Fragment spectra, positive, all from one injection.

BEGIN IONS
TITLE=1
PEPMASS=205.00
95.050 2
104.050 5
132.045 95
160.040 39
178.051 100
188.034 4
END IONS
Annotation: Reads as calcium adduct ion (CaC6H8NO3Na+). Elutes at 5.3 min. CE 15.

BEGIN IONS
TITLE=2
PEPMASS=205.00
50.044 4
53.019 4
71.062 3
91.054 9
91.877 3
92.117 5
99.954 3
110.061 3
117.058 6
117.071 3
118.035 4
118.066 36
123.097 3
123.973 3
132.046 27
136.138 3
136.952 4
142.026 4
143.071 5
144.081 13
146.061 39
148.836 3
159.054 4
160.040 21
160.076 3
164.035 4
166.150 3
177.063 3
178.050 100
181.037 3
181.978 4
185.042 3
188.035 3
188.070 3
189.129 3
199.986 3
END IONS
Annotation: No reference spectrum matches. No formula scored well. Elutes at 5.5 min. CE 15.

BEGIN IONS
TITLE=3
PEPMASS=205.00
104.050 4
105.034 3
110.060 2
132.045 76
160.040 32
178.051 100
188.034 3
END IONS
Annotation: Reads as calcium adduct ion (CaC6H8NO3Na+). Elutes at 5.4 min. CE 15.

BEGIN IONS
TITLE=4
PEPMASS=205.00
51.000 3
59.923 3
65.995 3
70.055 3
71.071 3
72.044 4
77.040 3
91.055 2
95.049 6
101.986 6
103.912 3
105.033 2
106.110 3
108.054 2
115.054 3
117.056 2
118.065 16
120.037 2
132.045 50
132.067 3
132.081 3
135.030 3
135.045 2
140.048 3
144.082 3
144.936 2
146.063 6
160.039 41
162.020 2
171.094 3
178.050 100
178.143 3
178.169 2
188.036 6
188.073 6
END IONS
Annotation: Reads as calcium adduct ion (CaC6H8NO3Na+). Elutes at 5.4 min. CE 15.

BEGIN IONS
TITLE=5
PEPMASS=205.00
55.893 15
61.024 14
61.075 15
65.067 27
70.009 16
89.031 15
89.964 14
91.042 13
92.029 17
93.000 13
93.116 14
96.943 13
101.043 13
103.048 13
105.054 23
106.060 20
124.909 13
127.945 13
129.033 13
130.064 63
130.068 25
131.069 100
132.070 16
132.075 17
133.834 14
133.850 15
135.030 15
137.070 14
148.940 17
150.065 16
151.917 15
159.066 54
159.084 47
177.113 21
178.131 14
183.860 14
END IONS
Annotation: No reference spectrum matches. No formula scored well. Elutes at 2.9 min. CE 15.

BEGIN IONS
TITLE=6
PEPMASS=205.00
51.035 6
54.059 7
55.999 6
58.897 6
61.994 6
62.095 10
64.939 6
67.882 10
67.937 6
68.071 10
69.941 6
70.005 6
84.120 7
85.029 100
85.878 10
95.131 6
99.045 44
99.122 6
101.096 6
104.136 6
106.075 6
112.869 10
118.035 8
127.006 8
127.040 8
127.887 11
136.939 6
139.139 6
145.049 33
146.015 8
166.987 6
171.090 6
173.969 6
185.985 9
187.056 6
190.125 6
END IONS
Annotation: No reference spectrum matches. No formula scored well. Elutes at 2.7 min. CE 15.

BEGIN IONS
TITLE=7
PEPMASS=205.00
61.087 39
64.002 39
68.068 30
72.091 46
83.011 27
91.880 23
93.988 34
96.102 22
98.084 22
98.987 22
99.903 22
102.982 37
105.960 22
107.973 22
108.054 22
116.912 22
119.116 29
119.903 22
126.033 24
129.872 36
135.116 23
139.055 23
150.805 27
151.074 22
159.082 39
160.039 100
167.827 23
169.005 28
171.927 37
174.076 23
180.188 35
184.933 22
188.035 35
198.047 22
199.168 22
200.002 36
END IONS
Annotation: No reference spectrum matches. No formula scored well. Elutes at 6.0 min. CE 15.

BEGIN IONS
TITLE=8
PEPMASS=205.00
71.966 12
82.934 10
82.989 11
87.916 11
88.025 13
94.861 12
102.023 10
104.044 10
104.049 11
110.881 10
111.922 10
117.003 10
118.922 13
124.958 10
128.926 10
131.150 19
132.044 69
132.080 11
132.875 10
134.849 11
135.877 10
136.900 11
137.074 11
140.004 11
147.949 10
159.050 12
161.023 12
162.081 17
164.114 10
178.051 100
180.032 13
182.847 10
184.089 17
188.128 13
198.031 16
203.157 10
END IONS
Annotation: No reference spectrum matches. No formula scored well. Elutes at 4.7 min. CE 15.

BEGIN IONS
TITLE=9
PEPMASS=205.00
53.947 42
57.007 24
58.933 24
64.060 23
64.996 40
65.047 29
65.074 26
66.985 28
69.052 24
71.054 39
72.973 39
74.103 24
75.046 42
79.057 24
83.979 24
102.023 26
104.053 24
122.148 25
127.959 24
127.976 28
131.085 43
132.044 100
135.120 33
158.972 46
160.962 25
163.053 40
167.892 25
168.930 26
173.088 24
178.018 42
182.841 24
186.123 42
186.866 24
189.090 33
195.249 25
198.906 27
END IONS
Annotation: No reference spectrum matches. No formula scored well. Elutes at 6.1 min. CE 15.

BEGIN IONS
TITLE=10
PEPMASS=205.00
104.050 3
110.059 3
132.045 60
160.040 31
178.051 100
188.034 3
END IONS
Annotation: Reads as calcium adduct ion (CaC6H8NO3Na+). Elutes at 5.4 min. CE 15.

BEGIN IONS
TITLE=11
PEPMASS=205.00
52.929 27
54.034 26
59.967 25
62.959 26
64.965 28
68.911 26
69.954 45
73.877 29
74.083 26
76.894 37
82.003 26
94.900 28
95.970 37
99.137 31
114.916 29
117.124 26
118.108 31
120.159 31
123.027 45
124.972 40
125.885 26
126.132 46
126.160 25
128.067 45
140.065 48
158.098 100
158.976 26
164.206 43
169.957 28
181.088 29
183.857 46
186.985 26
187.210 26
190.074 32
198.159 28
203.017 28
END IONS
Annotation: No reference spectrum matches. No formula scored well. Elutes at 4.1 min. CE 15.

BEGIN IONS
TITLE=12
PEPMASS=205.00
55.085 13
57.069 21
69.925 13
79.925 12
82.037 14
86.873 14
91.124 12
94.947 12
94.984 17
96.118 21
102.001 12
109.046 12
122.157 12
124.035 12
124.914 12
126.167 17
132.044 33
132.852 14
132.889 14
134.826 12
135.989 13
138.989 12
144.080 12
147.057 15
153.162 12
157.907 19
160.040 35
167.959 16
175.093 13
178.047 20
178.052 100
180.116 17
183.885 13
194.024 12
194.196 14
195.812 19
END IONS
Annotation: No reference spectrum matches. No formula scored well. Elutes at 5.5 min. CE 15.

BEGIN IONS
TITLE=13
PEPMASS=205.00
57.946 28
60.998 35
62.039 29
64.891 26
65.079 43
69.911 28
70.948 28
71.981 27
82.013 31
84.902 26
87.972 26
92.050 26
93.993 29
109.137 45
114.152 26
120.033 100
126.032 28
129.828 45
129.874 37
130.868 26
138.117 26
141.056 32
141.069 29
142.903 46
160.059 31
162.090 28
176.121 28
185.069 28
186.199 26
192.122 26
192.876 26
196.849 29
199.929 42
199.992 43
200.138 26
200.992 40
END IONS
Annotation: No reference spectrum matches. No formula scored well. Elutes at 3.8 min. CE 15.

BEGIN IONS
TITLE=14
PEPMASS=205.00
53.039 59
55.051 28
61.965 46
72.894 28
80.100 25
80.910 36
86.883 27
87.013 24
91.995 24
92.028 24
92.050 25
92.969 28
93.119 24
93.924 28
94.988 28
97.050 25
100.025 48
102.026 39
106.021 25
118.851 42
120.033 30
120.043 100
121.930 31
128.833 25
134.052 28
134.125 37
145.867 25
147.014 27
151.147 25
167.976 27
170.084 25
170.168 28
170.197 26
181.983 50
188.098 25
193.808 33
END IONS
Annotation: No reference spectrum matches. No formula scored well. Elutes at 3.9 min. CE 15.

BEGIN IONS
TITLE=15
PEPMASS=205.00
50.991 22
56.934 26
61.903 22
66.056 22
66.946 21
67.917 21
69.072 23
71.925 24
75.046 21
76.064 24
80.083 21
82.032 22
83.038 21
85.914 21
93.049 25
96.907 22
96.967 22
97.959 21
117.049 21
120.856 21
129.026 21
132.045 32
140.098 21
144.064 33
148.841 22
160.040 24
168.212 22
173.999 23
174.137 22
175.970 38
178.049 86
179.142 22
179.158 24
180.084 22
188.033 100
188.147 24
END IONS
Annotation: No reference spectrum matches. No formula scored well. Elutes at 5.7 min. CE 15.

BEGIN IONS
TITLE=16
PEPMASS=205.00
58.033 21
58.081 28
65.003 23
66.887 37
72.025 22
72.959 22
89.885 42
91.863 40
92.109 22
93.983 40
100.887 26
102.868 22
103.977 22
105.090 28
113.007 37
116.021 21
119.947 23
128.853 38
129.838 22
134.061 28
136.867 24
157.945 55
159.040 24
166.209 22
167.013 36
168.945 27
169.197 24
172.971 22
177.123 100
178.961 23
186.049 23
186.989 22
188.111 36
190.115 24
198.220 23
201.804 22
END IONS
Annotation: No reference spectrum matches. No formula scored well. Elutes at 5.1 min. CE 15.

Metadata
MS platform: Waters SYNAPT G2-S
